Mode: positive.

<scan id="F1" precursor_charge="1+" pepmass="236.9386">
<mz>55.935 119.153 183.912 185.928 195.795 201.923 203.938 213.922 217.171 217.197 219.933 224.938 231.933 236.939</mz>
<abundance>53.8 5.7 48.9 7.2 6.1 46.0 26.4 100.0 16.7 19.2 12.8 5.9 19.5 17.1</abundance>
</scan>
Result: Likely inorganic or metal-containing ion. Confidence 0.80. RT 337 s.

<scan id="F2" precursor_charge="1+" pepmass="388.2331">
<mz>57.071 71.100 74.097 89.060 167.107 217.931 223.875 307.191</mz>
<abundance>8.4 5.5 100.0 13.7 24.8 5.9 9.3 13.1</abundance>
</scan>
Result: Tentative composition C19H34NO7+. Confidence 0.85. RT 341 s.
Assigned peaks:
  307.191: C18H27O4+ (loss of CH7NO3)
  167.107: C10H15O2+
  89.060: C4H9O2+
  74.097: C4H12N+
  57.071: C4H9+

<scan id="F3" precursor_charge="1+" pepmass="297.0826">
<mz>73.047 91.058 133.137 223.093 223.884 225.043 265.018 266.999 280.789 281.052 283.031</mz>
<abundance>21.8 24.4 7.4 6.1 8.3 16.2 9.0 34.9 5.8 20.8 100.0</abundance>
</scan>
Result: Probably not a sample metabolite as such: iron adduct ion, FeC10H25O4S+. Confidence 0.68. RT 342 s.

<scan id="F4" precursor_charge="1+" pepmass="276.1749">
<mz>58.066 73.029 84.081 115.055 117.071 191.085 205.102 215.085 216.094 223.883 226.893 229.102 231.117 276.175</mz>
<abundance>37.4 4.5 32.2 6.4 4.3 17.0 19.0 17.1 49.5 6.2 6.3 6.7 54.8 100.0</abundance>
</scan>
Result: [M+H]+ of C20H21N, probably cyclobenzaprine, CN(C)CCC=C1c2ccccc2C=Cc2ccccc21. Class: Dibenzocycloheptenes. Confidence 0.75. RT 345 s.
Assigned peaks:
  276.175: C20H22N+ (precursor)
  231.117: C18H15+ (loss of C2H7N)
  216.094: C17H12+•
  205.102: C16H13+ (*C=C1c2ccccc2C=Cc2ccccc21)
  191.085: C15H11+ (loss of C5H11N)
  117.071: C9H9+
  115.055: C9H7+
  84.081: C5H10N+
  58.066: C3H8N+ dimethyliminium
Chance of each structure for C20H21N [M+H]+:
  cyclobenzaprine, CN(C)CCC=C1c2ccccc2C=Cc2ccccc21: 0.75
  none of these: 0.25

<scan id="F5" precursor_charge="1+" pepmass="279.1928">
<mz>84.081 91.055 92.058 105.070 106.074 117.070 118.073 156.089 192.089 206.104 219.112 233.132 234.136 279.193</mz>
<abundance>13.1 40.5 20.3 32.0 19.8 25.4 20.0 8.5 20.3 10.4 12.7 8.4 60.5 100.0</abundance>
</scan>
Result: Neutral losses: C2H7N to 234.136. RT 350 s.

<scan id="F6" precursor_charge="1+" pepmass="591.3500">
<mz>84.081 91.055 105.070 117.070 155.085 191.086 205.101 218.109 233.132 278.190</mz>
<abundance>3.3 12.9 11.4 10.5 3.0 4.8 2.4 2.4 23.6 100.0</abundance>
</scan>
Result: Candidate ion formulas, none certain: C28H51N2O11+ (97% of fragment height); C29H55N2O6S2+ (100% of fragment height). RT 351 s.

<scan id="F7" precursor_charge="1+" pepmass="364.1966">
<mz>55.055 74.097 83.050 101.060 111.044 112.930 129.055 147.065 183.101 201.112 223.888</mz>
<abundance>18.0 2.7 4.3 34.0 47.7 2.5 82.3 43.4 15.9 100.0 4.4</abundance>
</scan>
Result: Tentatively 6-[4-(5-carboxypentanoyloxy)butoxy]-6-oxohexanoic acid, O=C(O)CCCCC(=O)OCCCCOC(=O)CCCCC(=O)O (C16H26O8, [M+NH4]+). Class: Carboxylic acids and derivatives. Confidence 0.63. RT 357 s.
Assigned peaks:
  201.112: C10H17O4+
  183.101: C10H15O3+
  147.065: C6H11O4+
  129.055: C6H9O3+
  111.044: C6H7O2+
  101.060: C5H9O2+
  83.050: C5H7O+
  55.055: C4H7+
Chance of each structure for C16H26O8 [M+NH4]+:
  6-[4-(5-carboxypentanoyloxy)butoxy]-6-oxohexanoic acid, O=C(O)CCCCC(=O)OCCCCOC(=O)CCCCC(=O)O: 0.63
  6-[3-(5-carboxypentanoyloxy)butoxy]-6-oxohexanoic acid, CC(CCOC(=O)CCCCC(=O)O)OC(=O)CCCCC(=O)O: 0.15
  none of these: 0.22

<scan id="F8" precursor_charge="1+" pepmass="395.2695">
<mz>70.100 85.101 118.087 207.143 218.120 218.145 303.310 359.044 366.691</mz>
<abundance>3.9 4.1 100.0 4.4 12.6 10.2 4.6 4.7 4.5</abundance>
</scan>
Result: Candidate ion formulas, none certain: C25H35N2O2+ (34% of fragment height). RT 358 s.

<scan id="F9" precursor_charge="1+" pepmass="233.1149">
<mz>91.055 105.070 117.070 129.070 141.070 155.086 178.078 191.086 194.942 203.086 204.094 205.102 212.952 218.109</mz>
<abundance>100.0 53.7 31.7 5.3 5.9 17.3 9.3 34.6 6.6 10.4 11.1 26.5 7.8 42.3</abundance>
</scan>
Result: C12H18NaO3+; most likely C12H18O3 as [M+Na]+. No structure assigned. This scan alone may not settle the call. Confidence 0.72. RT 361 s.
Assigned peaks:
  155.086: C12H11+ (loss of H7NaO3)
  141.070: C11H9+ (loss of CH9NaO3)
  129.070: C10H9+
  117.070: C9H9+
  105.070: C8H9+
  91.055: C7H7+

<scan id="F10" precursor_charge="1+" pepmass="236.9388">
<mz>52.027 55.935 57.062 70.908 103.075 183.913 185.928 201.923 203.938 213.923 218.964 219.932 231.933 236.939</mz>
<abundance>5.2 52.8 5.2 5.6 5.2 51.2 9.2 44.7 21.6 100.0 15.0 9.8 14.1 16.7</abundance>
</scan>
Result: Likely inorganic or metal-containing ion. Confidence 0.80. RT 362 s.

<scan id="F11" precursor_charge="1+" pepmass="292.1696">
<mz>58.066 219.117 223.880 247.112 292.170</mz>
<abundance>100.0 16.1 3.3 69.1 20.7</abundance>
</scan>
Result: Tentatively Cotriptyline, CN(C)CC(=O)C=C1c2ccccc2CCc2ccccc21 (C20H21NO, [M+H]+). Class: Dibenzocycloheptenes. Confidence 0.52. RT 364 s.
Assigned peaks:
  292.170: C20H22NO+ (precursor)
  247.112: C18H15O+ (loss of C2H7N)
  219.117: C17H15+ (loss of C3H7NO)
  58.066: C3H8N+
Chance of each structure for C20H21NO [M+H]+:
  Cotriptyline, CN(C)CC(=O)C=C1c2ccccc2CCc2ccccc21: 0.52
  2-(2,5-diphenylfuran-3-yl)-N,N-dimethylethanamine, CN(C)CCc1cc(-c2ccccc2)oc1-c1ccccc1: 0.24
  none of these: 0.24

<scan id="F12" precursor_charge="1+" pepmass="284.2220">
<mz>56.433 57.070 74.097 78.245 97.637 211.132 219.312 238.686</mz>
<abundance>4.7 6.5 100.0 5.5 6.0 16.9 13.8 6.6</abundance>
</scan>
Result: Ion formula C16H30NO3+; adduct and structure open. Confidence 0.91. RT 364 s.
Assigned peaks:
  74.097: C4H12N+
  57.070: C4H9+

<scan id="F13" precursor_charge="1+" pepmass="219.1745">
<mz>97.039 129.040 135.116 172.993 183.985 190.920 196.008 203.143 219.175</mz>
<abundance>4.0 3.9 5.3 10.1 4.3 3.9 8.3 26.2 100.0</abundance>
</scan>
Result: Tentative composition C15H23O+. RT 369 s.

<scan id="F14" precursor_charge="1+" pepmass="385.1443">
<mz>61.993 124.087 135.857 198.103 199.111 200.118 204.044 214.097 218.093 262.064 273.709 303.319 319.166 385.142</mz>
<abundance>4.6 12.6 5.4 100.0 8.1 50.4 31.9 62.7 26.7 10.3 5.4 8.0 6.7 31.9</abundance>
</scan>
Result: C18H21N6O2S+; most likely C18H20N6O2S as [M+H]+. No structure assigned. Class: Benzene and substituted derivatives. Confidence 0.96. RT 375 s.
Assigned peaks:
  385.142: C18H21N6O2S+ (precursor)
  262.064: C10H10N6OS+•
  218.093: C11H12N3O2+
  214.097: C10H10N6+•
  200.118: C12H14N3+
  124.087: C6H10N3+
Chance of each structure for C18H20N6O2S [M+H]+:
  Cc1cc(C)nc(Nc2ccc(S(=O)(=O)Nc3nc(C)cc(C)n3)cc2)n1 (in silico): 0.23
  none of these: 0.77

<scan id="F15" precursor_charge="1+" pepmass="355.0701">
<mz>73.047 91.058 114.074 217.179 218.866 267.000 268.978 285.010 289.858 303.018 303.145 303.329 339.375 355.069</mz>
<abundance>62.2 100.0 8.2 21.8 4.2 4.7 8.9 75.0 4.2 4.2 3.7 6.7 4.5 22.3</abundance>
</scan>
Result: Likely siloxane background ion. Confidence 0.95. RT 379 s.

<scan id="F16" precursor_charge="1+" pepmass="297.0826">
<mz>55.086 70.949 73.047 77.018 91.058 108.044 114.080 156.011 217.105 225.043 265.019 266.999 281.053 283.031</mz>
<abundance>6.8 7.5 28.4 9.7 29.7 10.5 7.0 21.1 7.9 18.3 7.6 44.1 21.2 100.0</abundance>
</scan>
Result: Probably not a sample metabolite as such: iron adduct ion, FeC10H25O4S+. Confidence 0.68. RT 383 s.

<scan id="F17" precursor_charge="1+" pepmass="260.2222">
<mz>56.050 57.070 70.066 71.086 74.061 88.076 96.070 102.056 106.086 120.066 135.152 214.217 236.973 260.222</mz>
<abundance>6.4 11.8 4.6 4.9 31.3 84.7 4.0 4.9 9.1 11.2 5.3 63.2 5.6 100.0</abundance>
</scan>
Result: C14H30NO3+; most likely C14H29NO3 as [M+H]+. No structure assigned. Class: Carboxylic acids and derivatives. Confidence 0.97. RT 384 s.
Assigned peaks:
  260.222: C14H30NO3+ (precursor)
  214.217: C13H28NO+ (loss of CH2O2)
  120.066: C4H10NO3+
  106.086: C4H12NO2+
  102.056: C4H8NO2+
  88.076: C4H10NO+
  74.061: C3H8NO+
  71.086: C5H11+
  70.066: C4H8N+
  57.070: C4H9+
  56.050: C3H6N+
Chance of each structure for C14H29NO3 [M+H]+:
  CCCCCCCCCCN(CCO)CC(=O)O (in silico): 0.07
  CCCCCCCCCCNC(C(=O)O)C(C)O: 0.04
  none of these: 0.89

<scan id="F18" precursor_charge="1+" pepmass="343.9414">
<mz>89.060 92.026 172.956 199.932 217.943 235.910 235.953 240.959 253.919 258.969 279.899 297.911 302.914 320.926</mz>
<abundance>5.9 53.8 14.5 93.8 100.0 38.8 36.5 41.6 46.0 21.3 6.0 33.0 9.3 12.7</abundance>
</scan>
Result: Likely inorganic or metal-containing ion. Confidence 0.80. RT 386 s.

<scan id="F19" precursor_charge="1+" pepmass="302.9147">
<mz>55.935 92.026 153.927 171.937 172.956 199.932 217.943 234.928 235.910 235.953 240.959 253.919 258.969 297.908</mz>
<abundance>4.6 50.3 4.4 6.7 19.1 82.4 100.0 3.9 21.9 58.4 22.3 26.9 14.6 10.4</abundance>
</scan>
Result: Likely inorganic or metal-containing ion. Confidence 0.80. RT 386 s.

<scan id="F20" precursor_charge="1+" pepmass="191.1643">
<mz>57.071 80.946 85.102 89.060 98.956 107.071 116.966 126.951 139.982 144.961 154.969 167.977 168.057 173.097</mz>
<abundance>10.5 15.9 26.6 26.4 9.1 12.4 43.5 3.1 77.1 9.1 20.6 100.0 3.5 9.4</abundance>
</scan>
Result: Likely inorganic or metal-containing ion. Confidence 0.80. RT 392 s.

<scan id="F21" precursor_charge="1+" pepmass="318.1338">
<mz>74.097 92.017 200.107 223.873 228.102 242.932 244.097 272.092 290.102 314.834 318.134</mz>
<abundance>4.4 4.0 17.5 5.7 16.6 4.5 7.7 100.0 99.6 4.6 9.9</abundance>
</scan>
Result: C17H20NO5+; most likely C17H19NO5 as [M+H]+. No structure assigned. Confidence 0.85. RT 393 s.
Assigned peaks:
  318.134: C17H20NO5+ (precursor)
  290.102: C15H16NO5+ (loss of C2H4)
  272.092: C15H14NO4+ (loss of C2H6O)
  244.097: C14H14NO3+ (loss of C3H6O2)
  228.102: C14H14NO2+ (loss of C3H6O3)
  200.107: C13H14NO+
  74.097: C4H12N+

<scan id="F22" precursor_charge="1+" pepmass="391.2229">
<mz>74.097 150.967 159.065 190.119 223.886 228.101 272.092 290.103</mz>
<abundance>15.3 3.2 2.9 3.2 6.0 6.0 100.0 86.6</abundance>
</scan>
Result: Candidate ion formulas, none certain: C21H31N2O5+ (40% of fragment height). RT 395 s.

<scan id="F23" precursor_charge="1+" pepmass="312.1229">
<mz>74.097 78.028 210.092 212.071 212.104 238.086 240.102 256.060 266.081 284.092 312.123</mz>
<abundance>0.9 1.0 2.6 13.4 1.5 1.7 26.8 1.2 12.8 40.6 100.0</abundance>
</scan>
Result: C18H18NO4+; most likely C18H17NO4 as [M+H]+. No structure assigned. Confidence 0.95. RT 403 s.
Assigned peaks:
  312.123: C18H18NO4+ (precursor)
  266.081: C16H12NO3+ (loss of C2H6O)
  240.102: C15H14NO2+ (loss of C3H4O2)
  212.071: C13H10NO2+
  210.092: C14H12NO+

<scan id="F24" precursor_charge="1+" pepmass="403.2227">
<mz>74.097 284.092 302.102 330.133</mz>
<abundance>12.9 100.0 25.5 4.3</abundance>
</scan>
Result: Tentative composition C22H31N2O5+. Much of the strong signal is not assigned to this ion. RT 403 s.

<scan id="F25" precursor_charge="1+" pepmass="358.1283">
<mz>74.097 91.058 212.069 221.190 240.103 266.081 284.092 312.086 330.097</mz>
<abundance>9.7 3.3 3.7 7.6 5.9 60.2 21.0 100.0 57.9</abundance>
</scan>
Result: C19H20NO6+; most likely C19H19NO6 as [M+H]+. No structure assigned. RT 404 s.

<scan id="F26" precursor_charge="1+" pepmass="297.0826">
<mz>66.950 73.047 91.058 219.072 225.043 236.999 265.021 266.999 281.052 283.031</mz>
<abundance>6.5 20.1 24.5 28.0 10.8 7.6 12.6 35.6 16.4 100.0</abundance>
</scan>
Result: Probably not a sample metabolite as such: iron adduct ion, FeC10H25O4S+. Confidence 0.68. RT 406 s.

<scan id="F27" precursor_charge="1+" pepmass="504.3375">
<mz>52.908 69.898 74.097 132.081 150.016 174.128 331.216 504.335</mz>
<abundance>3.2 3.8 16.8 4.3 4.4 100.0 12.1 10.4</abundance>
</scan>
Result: Unassigned. RT 408 s.

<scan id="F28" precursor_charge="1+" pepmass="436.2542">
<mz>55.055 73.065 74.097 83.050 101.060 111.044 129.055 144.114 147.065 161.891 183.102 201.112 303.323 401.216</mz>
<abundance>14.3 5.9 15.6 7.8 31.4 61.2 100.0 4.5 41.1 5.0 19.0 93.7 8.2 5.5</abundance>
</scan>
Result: [M+NH4]+ of C20H34O9, probably (AA-BD)2 linear, O=C(O)CCCCC(=O)OCCCCOC(=O)CCCCC(=O)OCCCCO. Class: Hydroxy acids and derivatives. Confidence 0.81. RT 409 s.
Assigned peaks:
  201.112: C10H17O4+
  183.102: C10H15O3+
  147.065: C6H11O4+ (*OC(=O)CCCCC(=O)O)
  129.055: C6H9O3+
  111.044: C6H7O2+
  101.060: C5H9O2+ (*CCCCC(=O)O)
  83.050: C5H7O+
  73.065: C4H9O+ (*CCCCO)
  55.055: C4H7+
Chance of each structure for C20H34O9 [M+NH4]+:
  (AA-BD)2 linear, O=C(O)CCCCC(=O)OCCCCOC(=O)CCCCC(=O)OCCCCO: 0.81
  none of these: 0.19

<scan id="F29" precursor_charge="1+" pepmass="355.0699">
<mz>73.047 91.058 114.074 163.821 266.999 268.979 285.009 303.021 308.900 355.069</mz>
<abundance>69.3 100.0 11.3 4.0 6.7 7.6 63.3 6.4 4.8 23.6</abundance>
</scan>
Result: Likely siloxane background ion. Confidence 0.95. RT 411 s.

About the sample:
Acquired on: Q Exactive HF
Study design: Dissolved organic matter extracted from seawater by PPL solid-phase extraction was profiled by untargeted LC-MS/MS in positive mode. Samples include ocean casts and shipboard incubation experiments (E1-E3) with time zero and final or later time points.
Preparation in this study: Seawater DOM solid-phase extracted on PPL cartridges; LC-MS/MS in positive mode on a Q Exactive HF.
Sample: run type: pooled QC; method: LC-MS/MS positive mode, Q Exactive HF
Title: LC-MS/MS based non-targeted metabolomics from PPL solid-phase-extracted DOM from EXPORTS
Tags: DOM, LC-MS/MS
Accession: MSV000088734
